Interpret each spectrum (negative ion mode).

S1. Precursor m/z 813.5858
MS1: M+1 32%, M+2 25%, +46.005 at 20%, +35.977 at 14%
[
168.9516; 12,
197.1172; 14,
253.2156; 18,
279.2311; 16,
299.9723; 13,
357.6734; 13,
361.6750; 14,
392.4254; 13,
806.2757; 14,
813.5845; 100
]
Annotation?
Best ion formula, uncertain: C47H82NaO9-. This ion alone may not settle the call. Elutes at 299 s. CE 35.

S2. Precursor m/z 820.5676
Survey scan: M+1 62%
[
112.0934; 7,
154.1231; 11 "C9H16NO-",
245.0892; 10,
255.2314; 44 "C16H31O2-",
297.2419; 76 "C18H33O3-",
562.3914; 14,
760.5469; 100 "C41H79NO9P- (loss of C2H4O2)",
804.1930; 12
]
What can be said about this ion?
A weak lead: PC 34:1;O, C42H82NO9P, [M+HCOO]-. Elutes at 307 s. CE 35.

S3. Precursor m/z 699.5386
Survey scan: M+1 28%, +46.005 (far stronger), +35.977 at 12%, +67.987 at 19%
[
125.0968; 63 "C8H13O-",
159.9465; 32,
281.2490; 51 "C18H33O2-",
295.2927; 35,
345.9890; 33,
391.1107; 34,
443.3023; 54 "C23H44N2O4P-",
485.8034; 33,
653.4994; 100 "C37H70N2O5P- (loss of C2H6O)",
672.5248; 32 "C38H75NO6P- (loss of HCN)"
]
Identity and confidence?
Likely the lipid SM 34:2;O2 (C39H77N2O6P, [M-H]-). This ion alone may not settle the call. Elutes at 325 s. CE 35.

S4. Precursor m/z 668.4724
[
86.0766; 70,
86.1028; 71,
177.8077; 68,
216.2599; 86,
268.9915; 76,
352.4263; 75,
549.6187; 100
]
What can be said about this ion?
Best ion formula, uncertain: C37H66NO9-. This ion alone may not settle the call. Much of the strong signal is not assigned to this ion. Elutes at 341 s. CE 35.

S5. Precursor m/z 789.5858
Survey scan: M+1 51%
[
179.1066; 10 "C11H15O2-",
197.1169; 18 "C11H17O3-",
227.2000; 4 "C14H27O2-",
241.1066; 4 "C12H17O5-",
253.2157; 18 "C16H29O2-",
255.2312; 23 "C16H31O2-",
281.2469; 6 "C18H33O2-",
551.3565; 6 "C31H51O8-",
553.3718; 11 "C31H53O8-",
789.5852; 100 "C47H81O9- precursor"
]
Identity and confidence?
Best ion formula, uncertain: C47H81O9-. Elutes at 351 s. CE 35.

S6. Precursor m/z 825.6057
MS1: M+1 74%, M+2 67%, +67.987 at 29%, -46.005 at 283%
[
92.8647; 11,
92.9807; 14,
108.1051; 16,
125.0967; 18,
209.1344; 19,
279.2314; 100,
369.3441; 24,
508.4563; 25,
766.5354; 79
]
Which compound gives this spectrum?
Best ion formula, uncertain: C47H85O11-. This ion alone may not settle the call. Elutes at 358 s. CE 35.

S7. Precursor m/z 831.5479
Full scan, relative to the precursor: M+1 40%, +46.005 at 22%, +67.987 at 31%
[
112.9848; 100 "C2H2NaO4-",
133.1782; 22,
202.9691; 24,
219.9988; 25,
253.7760; 27,
281.2460; 48,
359.3773; 29,
465.1080; 28,
640.4003; 32,
703.5356; 74
]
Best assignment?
Best ion formula, uncertain: C41H81N2NaO11P-. This ion alone may not settle the call. Elutes at 363 s. CE 35.

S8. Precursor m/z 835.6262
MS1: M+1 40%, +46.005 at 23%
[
201.1118; 6 "C10H17O4-",
225.1119; 4 "C12H17O4-",
253.2159; 19 "C16H29O2-",
280.9813; 4,
281.2469; 26 "C18H33O2-",
550.3505; 5,
599.4144; 5 "C33H59O9-",
699.5588; 12 "C44H75O6-",
789.6002; 5,
835.6264; 100 "C49H87O10- precursor"
]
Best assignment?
Best ion formula, uncertain: C49H87O10-. This ion alone may not settle the call. Elutes at 368 s. CE 35.

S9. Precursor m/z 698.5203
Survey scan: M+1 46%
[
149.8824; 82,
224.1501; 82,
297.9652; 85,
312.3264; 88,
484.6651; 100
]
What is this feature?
Likely inorganic or metal-containing ion. Elutes at 380 s. CE 35.

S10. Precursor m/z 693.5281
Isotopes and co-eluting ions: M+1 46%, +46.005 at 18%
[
111.0807; 100 "C7H11O-",
173.0807; 52 "C8H13O4-",
227.2001; 33 "C14H27O2-",
229.1069; 34 "C11H17O5-",
247.1173; 32 "C11H19O6-",
281.2468; 34 "C18H33O2-",
429.2838; 43 "C23H41O7-",
457.3150; 43 "C25H45O7-",
647.5330; 45,
693.5286; 81 "C41H73O8- precursor"
]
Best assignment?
Best ion formula, uncertain: C41H73O8-. Elutes at 382 s. CE 35.

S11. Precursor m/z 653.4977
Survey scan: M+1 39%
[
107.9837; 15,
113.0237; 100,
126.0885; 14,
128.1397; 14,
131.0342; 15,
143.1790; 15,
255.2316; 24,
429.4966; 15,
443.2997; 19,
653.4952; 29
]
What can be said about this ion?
Formula candidates: C38H69O8- (score 0.81, explains 73%). Assuming C38H69O8-: assigned ions: 443.2997 C24H43O7-, 255.2316 C16H31O2-, 143.1790 C10H23-, 131.0342 C5H7O4-, 113.0237 C5H5O3-. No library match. Elutes at 391 s. CE 35.

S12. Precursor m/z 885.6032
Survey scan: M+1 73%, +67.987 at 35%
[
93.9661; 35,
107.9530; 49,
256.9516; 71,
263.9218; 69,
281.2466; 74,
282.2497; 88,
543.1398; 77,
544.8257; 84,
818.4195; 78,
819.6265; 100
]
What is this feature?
Best ion formula, uncertain: C50H86NaO11-. This ion alone may not settle the call. Much of the strong signal is not assigned to this ion. Elutes at 392 s. CE 35.

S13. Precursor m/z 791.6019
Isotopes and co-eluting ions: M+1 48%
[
99.0080; 4 "C4H3O3-",
197.1170; 10 "C11H17O3-",
225.1117; 17 "C12H17O4-",
253.2158; 5 "C16H29O2-",
255.2312; 24 "C16H31O2-",
281.2467; 9 "C18H33O2-",
527.3574; 4 "C29H51O8-",
553.3719; 13 "C31H53O8-",
555.3872; 9 "C31H55O8-",
791.6004; 100 "C47H83O9- precursor"
]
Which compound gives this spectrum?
Best ion formula, uncertain: C47H83O9-. Elutes at 405 s. CE 35.

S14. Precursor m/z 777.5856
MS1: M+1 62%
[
99.0081; 50 "C4H3O3-",
183.0652; 85 "C9H11O4-",
216.0653; 10,
255.2314; 22 "C16H31O2-",
281.2469; 23 "C18H33O2-",
309.7368; 10,
513.3408; 20 "C28H49O8-",
539.3569; 14 "C30H51O8-",
717.5811; 17,
777.5849; 100 "C46H81O9- precursor"
]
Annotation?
Best ion formula, uncertain: C46H81O9-. Elutes at 422 s. CE 35.

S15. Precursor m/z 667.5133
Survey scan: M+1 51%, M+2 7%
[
99.0082; 100 "C4H3O3-",
225.0980; 4 "C8H17O7-",
650.8690; 4
]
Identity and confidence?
Best ion formula, uncertain: C39H71O8-. This ion alone may not settle the call. Elutes at 423 s. CE 35.

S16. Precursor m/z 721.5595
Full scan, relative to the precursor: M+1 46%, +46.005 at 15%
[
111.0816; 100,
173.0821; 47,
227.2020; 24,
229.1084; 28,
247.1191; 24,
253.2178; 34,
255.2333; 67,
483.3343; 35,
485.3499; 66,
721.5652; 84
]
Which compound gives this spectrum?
Formula candidates: C43H77O8- (score 0.62, explains 92%). If right, neutral C43H78O8, [M-H]-. Assuming C43H77O8-: peaks explained: 485.3499 C27H49O7-, 483.3343 C27H47O7-, 255.2333 C16H31O2-, 253.2178 C16H29O2-, 247.1191 C11H19O6-, 229.1084 C11H17O5-, 227.2020 C14H27O2-, 173.0821 C8H13O4-, 111.0816 C7H11O-. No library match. Elutes at 443 s. CE 35.

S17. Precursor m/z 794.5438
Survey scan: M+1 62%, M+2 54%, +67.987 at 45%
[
111.0806; 25 "C7H11O-",
173.0806; 17 "C8H13O4-",
253.2154; 18 "C16H29O2-",
255.2311; 42 "C16H31O2-",
281.2465; 88 "C18H33O2-",
282.2495; 20,
484.3333; 17,
512.3644; 25,
744.5510; 100,
748.5776; 86
]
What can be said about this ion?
Best ion formula, uncertain: C42H82ClNO8P-. Elutes at 448 s. CE 35.

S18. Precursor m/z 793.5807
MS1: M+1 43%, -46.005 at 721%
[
111.0808; 31 "C7H11O-",
173.0811; 16 "C8H13O4-",
229.1069; 16 "C11H17O5-",
253.2153; 13 "C16H29O2-",
255.2314; 44 "C16H31O2-",
256.2350; 12,
281.2469; 82 "C18H33O2-",
486.3483; 15,
744.5525; 73,
748.5790; 100
]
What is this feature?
Best ion formula, uncertain: C46H81O10-. Likely class: Glycerolipids. This ion alone may not settle the call. Elutes at 452 s. CE 35.

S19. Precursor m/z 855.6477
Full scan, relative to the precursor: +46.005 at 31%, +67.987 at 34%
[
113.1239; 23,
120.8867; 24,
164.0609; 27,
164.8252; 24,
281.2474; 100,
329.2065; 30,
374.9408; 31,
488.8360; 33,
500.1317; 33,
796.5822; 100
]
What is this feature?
Best ion formula, uncertain: C48H90N2O8P-. What was isolated is the M+2 isotope of that ion. Elutes at 457 s. CE 35.

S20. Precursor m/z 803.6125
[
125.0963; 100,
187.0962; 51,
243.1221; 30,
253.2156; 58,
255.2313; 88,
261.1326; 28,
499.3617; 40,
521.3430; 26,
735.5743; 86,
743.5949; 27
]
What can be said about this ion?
A weak lead: PE-Cer 40:2;O2, C42H83N2O6P, [M+CH3COO]-. What was isolated is the M+2 isotope of that ion. The spectrum may be mixed. Elutes at 457 s. CE 35.

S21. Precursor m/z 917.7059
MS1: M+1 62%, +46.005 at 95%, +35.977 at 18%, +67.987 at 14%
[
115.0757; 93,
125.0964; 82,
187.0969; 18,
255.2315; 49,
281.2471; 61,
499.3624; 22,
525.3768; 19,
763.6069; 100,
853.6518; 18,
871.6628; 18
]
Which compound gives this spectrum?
Losses from the precursor: C2H6O to 871.6628. Formula: undetermined. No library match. Elutes at 506 s. CE 35.

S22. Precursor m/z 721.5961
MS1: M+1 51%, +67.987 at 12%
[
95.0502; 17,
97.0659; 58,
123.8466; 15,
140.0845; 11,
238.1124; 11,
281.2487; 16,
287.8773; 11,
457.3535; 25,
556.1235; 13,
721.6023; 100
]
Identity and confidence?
Formula candidates: C44H81O7- (score 0.39, explains 50%). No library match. Elutes at 529 s. CE 35.

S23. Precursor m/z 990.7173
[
281.2468; 5 "C18H33O2-",
620.5959; 6 "C40H78NO3-",
782.6475; 5 "C46H88NO8-",
944.6996; 100 "C52H98NO13- (loss of CH2O2)"
]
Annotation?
Best ion formula, uncertain: C53H100NO15-. A better scan would help confirm this. Elutes at 533 s. CE 35.

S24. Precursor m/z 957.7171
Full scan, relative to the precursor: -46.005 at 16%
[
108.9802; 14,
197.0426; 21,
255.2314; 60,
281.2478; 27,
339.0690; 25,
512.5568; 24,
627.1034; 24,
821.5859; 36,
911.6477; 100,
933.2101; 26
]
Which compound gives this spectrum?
Best ion formula, uncertain: C61H97O8-. Elutes at 544 s. CE 35.

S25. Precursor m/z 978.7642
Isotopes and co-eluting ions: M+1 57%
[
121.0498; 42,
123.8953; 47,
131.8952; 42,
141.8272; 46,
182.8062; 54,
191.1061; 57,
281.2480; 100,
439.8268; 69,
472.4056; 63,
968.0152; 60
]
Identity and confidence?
Best ion formula, uncertain: C65H101O6-. What was isolated is the M+1 isotope of that ion. Elutes at 566 s. CE 35.

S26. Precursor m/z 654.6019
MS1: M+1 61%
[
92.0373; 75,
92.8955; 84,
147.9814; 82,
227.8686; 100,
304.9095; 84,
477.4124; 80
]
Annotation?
Likely inorganic or metal-containing ion. Elutes at 589 s. CE 35.

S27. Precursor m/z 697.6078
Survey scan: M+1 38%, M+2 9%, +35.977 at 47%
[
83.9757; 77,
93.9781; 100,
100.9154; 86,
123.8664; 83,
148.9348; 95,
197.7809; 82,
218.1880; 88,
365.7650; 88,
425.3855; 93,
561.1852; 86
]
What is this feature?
Likely inorganic or metal-containing ion. Elutes at 614 s. CE 35.

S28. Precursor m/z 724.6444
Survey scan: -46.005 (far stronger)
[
112.9853; 31,
168.8643; 20,
183.1864; 21,
212.1987; 25 "C13H26NO-",
257.2148; 22,
316.2632; 19 "C21H34NO-",
450.9215; 23,
680.6569; 100 "C43H86NO4- (loss of CO2)"
]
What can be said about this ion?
The ion is C44H86NO6-. Likely class: Sphingolipids. A better scan would help confirm this. Elutes at 628 s. CE 35.

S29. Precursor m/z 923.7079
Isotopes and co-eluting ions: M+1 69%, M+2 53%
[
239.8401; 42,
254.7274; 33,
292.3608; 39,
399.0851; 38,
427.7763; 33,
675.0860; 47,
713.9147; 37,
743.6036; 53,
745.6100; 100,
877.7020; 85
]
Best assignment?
Losses from the precursor: CH2O2 to 877.7020. Formula: undetermined. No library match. Elutes at 631 s. CE 35.

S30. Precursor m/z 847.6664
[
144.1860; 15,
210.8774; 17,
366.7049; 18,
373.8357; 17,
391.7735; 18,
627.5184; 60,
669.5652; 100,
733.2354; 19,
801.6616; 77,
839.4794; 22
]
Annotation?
Losses from the precursor: CH2O2 to 801.6616. Formula: undetermined. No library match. Elutes at 649 s. CE 35.

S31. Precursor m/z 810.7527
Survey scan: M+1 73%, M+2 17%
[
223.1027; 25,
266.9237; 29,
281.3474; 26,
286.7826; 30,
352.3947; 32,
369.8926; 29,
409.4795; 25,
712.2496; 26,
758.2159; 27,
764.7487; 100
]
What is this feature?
Best ion formula, uncertain: C50H100NO6-. Much of the strong signal is not assigned to this ion. Elutes at 713 s. CE 35.

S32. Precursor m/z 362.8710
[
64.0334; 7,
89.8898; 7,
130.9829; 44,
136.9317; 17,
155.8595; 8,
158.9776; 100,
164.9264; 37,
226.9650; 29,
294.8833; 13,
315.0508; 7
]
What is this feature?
Likely inorganic or metal-containing ion. The spectrum may be mixed. Elutes at 722 s. CE 35.

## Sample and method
Species: Homo sapiens
Mass spectrometer: Obitrap ID-X Tribrid
Decomposition stage: Fresh
Method: HILIC, negative ESI, metabolomics
Clinical group: deceased body donor
Material: tibial bone
Time: 2-10 days (fresh, pre-placement)
Dataset: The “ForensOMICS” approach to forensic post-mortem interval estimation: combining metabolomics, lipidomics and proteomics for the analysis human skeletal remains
